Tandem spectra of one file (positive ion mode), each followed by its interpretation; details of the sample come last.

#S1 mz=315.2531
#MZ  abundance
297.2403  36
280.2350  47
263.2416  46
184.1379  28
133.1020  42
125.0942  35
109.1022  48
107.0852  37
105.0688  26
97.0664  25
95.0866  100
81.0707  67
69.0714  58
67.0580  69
Composition C18H35O4+; not identified further. Much of the strong signal is not assigned to this ion. It comes off at 7.7 min.

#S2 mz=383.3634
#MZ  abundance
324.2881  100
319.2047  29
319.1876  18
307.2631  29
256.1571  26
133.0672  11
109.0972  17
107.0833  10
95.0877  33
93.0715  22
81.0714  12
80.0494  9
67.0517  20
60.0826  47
Composition C28H47+; not identified further. Possibly formed in the source. Much of the strong signal is not assigned to this ion. It comes off at 7.7 min.

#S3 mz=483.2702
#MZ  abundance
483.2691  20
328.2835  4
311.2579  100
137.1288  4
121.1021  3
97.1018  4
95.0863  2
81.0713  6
Likely the lipid LPG 16:1 (C22H43O9P, [M+H]+). It comes off at 7.7 min.
Fragment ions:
  483.2691 precursor
  311.2579 C19H35O3+
  97.1018 C7H13+
  81.0713 C6H9+

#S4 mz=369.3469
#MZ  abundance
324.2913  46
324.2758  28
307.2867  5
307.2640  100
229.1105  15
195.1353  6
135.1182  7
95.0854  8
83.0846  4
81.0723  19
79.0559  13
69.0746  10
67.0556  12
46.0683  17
Losses from the precursor: C2H7N to 324.2913. Fragments with one fitting formula: 135.1182 C10H15+, 95.0854 C7H11+, 67.0556 C5H7+. Candidate ion formulas, none certain: C22H45N2O2+ (score 0.19, explains 46%). It comes off at 7.7 min.

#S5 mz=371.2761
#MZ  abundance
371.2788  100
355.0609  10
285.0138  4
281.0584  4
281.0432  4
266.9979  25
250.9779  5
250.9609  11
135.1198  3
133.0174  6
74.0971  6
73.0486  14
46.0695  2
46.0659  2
Likely siloxane background ion. A better scan would help confirm this. It comes off at 7.7 min.

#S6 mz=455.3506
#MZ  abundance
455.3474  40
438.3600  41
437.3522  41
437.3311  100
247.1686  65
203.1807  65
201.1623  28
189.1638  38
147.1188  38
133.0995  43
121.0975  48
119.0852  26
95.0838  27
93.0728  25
Composition C30H47O3+; not identified further. It comes off at 7.7 min.

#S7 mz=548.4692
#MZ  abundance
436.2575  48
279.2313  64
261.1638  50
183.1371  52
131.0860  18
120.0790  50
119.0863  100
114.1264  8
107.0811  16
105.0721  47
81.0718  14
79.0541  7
Candidate ion formulas, none certain: C34H62NO4+ (score 0.56, explains 70%). Assuming C34H62NO4+: peaks explained: 279.2313 C18H31O2+, 261.1638 C20H21+, 183.1371 C11H19O2+, 131.0860 C10H11+, 119.0863 C9H11+, 79.0541 C6H7+. It comes off at 7.7 min.

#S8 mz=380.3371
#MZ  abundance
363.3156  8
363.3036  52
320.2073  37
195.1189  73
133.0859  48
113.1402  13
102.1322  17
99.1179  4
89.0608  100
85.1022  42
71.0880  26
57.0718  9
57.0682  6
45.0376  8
Ion formula probably C20H46NO5+. A better scan would help confirm this. Much of the strong signal is not assigned to this ion. It comes off at 7.7 min.

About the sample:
Source given for the study: unidentified soil organisms
Mass spectrometer: TripleTOF 5600
Method: positive mode, TripleTOF 5600
Material: soil
Project: Nitrogen deposition soil samples
MassIVE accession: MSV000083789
